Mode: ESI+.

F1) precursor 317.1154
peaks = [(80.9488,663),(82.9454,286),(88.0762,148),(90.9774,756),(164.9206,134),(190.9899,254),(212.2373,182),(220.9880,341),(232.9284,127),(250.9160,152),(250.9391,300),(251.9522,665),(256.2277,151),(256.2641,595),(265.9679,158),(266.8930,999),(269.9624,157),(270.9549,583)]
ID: Small ions: 88.0762 C4H10NO+. RT = 21.0 min

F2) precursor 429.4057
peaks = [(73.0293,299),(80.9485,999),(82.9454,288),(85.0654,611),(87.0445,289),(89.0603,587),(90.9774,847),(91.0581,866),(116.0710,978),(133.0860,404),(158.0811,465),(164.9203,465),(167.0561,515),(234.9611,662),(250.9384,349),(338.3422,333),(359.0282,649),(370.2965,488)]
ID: Small ions: 116.0710 C5H10NO2+, 89.0603 C4H9O2+, 87.0445 C4H7O2+, 85.0654 C5H9O+, 73.0293 C3H5O2+. RT = 20.7 min

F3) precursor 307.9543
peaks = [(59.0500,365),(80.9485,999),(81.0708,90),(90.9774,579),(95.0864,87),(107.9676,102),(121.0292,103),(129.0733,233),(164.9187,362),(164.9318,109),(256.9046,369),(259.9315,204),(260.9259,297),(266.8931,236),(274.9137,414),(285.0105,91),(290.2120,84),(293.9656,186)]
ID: Likely inorganic or metal-containing ion. RT = 21.0 min

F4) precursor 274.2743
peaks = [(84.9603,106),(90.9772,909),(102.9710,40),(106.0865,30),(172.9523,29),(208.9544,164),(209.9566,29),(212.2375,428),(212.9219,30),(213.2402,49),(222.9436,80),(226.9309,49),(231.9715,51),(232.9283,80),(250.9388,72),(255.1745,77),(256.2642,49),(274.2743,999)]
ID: Ion formula probably C16H36NO2+. RT = 20.9 min

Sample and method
Organism or sample type: Mus musculus
Acquired on: Q Exactive Plus
This injection: dose: 0; strain: Neuro-2a; treatment: untreated control; material: cells
Data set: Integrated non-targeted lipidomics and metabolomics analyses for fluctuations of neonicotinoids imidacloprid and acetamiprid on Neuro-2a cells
